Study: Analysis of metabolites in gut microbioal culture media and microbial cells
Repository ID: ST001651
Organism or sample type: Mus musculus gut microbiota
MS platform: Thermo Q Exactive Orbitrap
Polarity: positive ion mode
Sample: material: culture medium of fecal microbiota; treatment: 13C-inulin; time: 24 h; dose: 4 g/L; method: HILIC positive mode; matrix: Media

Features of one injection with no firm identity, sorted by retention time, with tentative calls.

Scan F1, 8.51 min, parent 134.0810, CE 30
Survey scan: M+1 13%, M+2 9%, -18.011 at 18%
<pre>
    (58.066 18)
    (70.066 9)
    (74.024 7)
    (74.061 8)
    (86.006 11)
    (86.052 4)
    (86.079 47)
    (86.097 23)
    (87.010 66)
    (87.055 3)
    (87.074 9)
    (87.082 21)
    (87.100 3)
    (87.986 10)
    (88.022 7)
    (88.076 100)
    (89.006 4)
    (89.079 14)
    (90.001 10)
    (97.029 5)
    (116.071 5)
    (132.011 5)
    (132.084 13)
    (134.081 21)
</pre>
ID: Best ion formula, uncertain: C5H12NO3+. Another ion of the same compound would help confirm this.

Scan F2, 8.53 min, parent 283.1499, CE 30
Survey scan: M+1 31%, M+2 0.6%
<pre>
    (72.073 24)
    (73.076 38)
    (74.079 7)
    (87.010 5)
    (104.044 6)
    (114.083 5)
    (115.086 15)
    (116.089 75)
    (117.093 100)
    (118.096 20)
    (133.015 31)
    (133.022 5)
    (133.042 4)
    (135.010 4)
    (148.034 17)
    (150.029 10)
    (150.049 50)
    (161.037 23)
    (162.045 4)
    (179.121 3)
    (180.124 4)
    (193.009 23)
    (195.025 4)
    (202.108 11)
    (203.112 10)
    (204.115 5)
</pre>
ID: By mass alone: 150.029 C6H4N3O2+, 73.076 C3H9N2+.

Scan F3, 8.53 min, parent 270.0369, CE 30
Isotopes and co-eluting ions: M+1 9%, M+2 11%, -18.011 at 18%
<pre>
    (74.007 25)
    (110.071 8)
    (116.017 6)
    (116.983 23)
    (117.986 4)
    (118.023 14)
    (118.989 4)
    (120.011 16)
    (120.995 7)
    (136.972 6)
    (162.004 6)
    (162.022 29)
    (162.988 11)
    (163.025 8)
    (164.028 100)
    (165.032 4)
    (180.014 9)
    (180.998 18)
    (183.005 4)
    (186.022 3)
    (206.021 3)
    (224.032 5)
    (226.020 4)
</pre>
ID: Ranked ion formulas (unconfirmed): C10H12N3O2S2+ (score 0.20, explains 68%). By mass alone: 110.071 C5H8N3+.

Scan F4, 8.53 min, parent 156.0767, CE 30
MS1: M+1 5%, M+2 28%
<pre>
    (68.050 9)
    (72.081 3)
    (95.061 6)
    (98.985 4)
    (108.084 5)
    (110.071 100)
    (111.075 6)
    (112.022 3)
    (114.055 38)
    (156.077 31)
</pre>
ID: C6H10N3O2+; most likely C6H9N3O2 as [M+H]+. No structure assigned.
Ranked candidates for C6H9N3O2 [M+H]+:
  0.25 histidine, NC(Cc1c[nH]cn1)C(=O)O
  0.03 Cc1ncc(N)n1CC(=O)O (in silico)
  0.72 not listed
Peak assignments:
  156.077 precursor
  114.055 C5H8NO2+ (loss of CH2N2)
  110.071 C5H8N3+ (loss of CH2O2)
  95.061 C5H7N2+ (loss of CH3NO2)
  68.050 C4H6N+ (loss of C2H4N2O2)

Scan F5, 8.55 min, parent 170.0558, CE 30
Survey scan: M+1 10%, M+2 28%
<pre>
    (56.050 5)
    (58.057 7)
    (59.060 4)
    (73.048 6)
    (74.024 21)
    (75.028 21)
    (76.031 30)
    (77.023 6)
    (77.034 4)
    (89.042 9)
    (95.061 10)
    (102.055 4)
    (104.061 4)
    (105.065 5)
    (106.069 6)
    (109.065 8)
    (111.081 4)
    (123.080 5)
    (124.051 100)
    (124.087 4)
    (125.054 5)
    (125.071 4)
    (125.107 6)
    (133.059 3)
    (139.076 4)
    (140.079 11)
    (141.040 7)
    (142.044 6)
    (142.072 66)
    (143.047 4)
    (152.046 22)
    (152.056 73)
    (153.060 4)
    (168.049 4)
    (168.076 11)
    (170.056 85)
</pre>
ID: C6H8N3O3+; most likely C6H7N3O3 as [M+H]+. No structure assigned.

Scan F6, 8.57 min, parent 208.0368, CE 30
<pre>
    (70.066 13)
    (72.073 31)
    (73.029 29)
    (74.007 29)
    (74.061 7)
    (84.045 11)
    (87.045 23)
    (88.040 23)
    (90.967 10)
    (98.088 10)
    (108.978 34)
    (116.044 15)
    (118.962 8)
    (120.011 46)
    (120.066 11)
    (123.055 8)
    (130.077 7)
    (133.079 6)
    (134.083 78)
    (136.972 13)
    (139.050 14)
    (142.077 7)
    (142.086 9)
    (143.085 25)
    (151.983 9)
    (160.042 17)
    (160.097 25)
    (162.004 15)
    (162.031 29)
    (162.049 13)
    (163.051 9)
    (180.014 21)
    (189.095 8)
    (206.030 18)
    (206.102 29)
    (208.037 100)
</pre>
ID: Neutral losses: CH2O2 to 162.031. By mass alone: 120.066 C4H10NO3+, 88.040 C3H6NO2+, 87.045 C4H7O2+, 84.045 C4H6NO+, 74.061 C3H8NO+, 73.029 C3H5O2+, 70.066 C4H8N+. Often a marker: 70.066 (proline immonium); isomers are possible.

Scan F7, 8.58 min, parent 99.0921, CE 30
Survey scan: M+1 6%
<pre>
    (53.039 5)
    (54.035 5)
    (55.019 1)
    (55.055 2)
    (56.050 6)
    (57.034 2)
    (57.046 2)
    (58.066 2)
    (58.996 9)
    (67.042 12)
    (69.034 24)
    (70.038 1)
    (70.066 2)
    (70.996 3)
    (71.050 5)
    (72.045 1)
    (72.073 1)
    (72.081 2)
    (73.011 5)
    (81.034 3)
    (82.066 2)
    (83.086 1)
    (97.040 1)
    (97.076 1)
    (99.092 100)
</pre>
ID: Neutral losses: C2H7N to 54.035. By mass alone: 97.076 C5H9N2+, 82.066 C5H8N+, 72.081 C4H10N+, 70.066 C4H8N+.

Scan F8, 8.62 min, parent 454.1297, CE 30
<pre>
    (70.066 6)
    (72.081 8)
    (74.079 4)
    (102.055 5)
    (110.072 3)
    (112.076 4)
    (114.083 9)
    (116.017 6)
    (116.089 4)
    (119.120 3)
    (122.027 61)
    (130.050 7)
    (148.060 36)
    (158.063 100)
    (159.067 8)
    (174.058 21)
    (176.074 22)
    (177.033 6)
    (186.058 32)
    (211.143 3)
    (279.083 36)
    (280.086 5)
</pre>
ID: By mass alone: 130.050 C5H8NO3+, 102.055 C4H8NO2+, 72.081 C4H10N+.

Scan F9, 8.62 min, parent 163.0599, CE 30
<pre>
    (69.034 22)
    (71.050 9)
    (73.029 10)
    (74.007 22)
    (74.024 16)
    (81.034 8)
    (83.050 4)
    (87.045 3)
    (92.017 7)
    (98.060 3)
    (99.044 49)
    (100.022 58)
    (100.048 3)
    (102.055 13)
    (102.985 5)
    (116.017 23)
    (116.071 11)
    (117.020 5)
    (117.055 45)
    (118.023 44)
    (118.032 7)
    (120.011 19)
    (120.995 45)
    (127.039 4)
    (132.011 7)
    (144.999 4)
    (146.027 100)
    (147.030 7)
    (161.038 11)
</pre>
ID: Ion formula C6H11O5+; adduct and structure open. Much of the strong signal is not assigned to this ion. The spectrum may be mixed.

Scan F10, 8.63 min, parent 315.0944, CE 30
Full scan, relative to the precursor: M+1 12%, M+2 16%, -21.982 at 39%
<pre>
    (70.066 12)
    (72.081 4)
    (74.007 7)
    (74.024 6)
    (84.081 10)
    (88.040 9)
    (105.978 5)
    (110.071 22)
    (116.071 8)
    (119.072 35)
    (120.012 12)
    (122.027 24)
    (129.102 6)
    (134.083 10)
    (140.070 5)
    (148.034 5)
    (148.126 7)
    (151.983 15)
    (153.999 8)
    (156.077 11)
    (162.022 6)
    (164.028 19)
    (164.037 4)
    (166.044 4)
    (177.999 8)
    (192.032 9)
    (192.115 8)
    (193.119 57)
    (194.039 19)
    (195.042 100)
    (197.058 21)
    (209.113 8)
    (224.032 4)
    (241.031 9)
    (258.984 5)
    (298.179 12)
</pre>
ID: By mass alone: 156.077 C6H10N3O2+, 140.070 C7H10NO2+, 129.102 C6H13N2O+, 116.071 C5H10NO2+, 110.071 C5H8N3+, 88.040 C3H6NO2+, 84.081 C5H10N+, 74.024 C2H4NO2+. Often a marker: 110.071 (histidine immonium); isomers are possible.

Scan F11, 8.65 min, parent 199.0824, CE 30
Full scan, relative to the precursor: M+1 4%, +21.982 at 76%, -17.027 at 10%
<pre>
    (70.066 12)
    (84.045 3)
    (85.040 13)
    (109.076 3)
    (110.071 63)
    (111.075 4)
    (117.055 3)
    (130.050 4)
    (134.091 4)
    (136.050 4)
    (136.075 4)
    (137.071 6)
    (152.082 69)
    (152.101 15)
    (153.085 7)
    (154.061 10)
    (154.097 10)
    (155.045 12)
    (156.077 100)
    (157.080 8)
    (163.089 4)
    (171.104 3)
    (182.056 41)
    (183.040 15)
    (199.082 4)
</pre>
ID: Likely 2-(carbamoylamino)-3-(1H-imidazol-5-yl)propanoic acid, NC(=O)NC(Cc1cnc[nH]1)C(=O)O (C7H10N4O3, [M+H]+). Class: Carboxylic acids and derivatives.
Ranked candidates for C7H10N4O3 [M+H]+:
  0.71 2-(carbamoylamino)-3-(1H-imidazol-5-yl)propanoic acid, NC(=O)NC(Cc1cnc[nH]1)C(=O)O
  0.29 not listed
Peak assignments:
  199.082 precursor
  182.056 C7H8N3O3+ (loss of NH3)
  156.077 C6H10N3O2+ (loss of HNCO)
  155.045 C6H7N2O3+ (loss of CH4N2)
  154.061 C6H8N3O2+ (loss of CH3NO)
  136.050 C6H6N3O+ (loss of CH5NO2)
  110.071 C5H8N3+ histidine immonium
  85.040 C3H5N2O+
  70.066 C4H8N+

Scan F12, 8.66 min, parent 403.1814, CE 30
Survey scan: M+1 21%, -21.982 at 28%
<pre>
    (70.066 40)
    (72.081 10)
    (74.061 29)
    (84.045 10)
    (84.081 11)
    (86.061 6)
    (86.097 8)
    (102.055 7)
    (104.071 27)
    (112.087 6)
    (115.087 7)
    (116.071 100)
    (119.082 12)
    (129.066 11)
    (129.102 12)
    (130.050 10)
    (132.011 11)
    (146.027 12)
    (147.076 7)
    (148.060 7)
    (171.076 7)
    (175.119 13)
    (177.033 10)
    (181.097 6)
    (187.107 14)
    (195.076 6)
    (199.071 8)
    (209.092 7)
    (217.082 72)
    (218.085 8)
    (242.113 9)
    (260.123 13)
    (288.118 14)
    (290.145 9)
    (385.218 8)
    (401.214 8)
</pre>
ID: Ranked ion formulas (unconfirmed): C16H27N4O8+ (score 0.36, explains 92%). By mass alone: 171.076 C7H11N2O3+, 147.076 C5H11N2O3+, 130.050 C5H8NO3+, 129.102 C6H13N2O+, 129.066 C5H9N2O2+, 119.082 C4H11N2O2+, 116.071 C5H10NO2+, 115.087 C5H11N2O+, 112.087 C5H10N3+, 104.071 C4H10NO2+, 102.055 C4H8NO2+, 86.097 C5H12N+, 86.061 C4H8NO+, 84.081 C5H10N+, 84.045 C4H6NO+, 74.061 C3H8NO+, 72.081 C4H10N+, 70.066 C4H8N+. Often a marker: 70.066 (proline immonium); isomers are possible.

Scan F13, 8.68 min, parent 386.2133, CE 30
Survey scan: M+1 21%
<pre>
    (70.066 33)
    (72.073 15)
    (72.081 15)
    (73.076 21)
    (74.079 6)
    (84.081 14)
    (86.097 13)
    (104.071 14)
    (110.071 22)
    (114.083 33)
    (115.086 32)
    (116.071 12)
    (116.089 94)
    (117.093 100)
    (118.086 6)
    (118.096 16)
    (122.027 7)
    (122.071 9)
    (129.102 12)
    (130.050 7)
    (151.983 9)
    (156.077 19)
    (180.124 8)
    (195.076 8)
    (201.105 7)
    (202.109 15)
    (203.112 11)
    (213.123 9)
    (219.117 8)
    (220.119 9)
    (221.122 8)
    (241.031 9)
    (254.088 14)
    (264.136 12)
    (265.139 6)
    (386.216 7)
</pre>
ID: By mass alone: 156.077 C6H10N3O2+, 130.050 C5H8NO3+, 129.102 C6H13N2O+, 122.071 C6H8N3+, 118.086 C5H12NO2+, 116.071 C5H10NO2+, 110.071 C5H8N3+, 104.071 C4H10NO2+, 86.097 C5H12N+, 84.081 C5H10N+, 73.076 C3H9N2+, 72.081 C4H10N+, 70.066 C4H8N+. Often a marker: 110.071 (histidine immonium), 70.066 (proline immonium); isomers are possible.

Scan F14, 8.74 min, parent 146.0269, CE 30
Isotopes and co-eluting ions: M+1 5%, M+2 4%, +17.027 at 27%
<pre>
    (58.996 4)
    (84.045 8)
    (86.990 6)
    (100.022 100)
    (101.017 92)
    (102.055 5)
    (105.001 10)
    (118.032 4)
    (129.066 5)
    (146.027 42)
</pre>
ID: C5H8NO2S+; most likely C5H7NO2S as [M+H]+. No structure assigned. Class: Carboxylic acids and derivatives.
Ranked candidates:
  0.15 2-methyl-4,5-dihydro-1,3-thiazole-4-carboxylic acid, CC1=NC(C(=O)O)CS1 as [M+H]+
  0.07 N-acetyl-l-cysteine, CC(=O)NC(CS)C(=O)O as [M+H-H2O]+
  0.04 2-(ethynylamino)-3-sulfanylpropanoic acid, C#CNC(CS)C(=O)O as [M+H]+
  0.03 3,4-dihydro-2H-1,4-thiazine-3-carboxylic acid, O=C(O)C1CSC=CN1 as [M+H]+ (in silico)
  0.71 not listed
Peak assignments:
  146.027 precursor
  105.001 C3H5O2S+ (loss of C2H3N)
  102.055 C4H8NO2+ (loss of CS)
  100.022 C4H6NS+ (loss of CH2O2)
  86.990 C3H3OS+ (loss of C2H5NO)
  84.045 C4H6NO+ (loss of CH2OS)

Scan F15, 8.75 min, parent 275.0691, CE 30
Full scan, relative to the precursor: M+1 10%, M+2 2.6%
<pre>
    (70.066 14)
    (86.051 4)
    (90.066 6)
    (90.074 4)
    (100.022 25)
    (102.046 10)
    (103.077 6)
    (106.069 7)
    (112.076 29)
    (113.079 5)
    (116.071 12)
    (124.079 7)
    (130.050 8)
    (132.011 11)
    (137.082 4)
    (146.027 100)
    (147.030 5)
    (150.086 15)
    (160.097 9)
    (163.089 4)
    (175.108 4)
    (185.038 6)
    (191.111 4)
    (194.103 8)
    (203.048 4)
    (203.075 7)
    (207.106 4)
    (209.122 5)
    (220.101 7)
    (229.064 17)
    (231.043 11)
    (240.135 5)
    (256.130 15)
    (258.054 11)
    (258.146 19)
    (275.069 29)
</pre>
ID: Best ion formula, uncertain: C10H15N2O5S+. Class: Carboxylic acids and derivatives.
Peak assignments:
  275.069 precursor
  231.043 C8H11N2O4S+ (loss of C2H4O)
  229.064 C9H13N2O3S+ (loss of CH2O2)
  203.048 C7H11N2O3S+ (loss of C3H4O2)
  185.038 C7H9N2O2S+ (loss of C3H6O3)
  160.097 C7H14NO3+
  146.027 C5H8NO2S+
  132.011 C4H6NO2S+
  130.050 C5H8NO3+
  116.071 C5H10NO2+
  112.076 C6H10NO+
  106.069 C4H12NS+
  100.022 C4H6NS+
  70.066 C4H8N+

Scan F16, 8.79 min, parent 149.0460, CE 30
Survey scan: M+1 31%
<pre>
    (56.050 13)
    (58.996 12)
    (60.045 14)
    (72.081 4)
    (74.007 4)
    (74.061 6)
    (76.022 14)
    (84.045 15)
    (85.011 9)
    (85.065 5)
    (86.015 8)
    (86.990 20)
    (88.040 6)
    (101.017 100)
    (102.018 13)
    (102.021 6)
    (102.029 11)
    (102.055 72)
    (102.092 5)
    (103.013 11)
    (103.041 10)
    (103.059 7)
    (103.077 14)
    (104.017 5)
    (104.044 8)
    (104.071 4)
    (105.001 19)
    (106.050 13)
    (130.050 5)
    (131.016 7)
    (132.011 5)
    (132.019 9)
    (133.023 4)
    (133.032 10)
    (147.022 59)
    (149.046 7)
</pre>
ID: Neutral losses: CH2O2 to 103.041. By mass alone: 88.040 C3H6NO2+, 84.045 C4H6NO+. Often a marker: 84.045 (glutamate or glutamine fragment); isomers are possible.
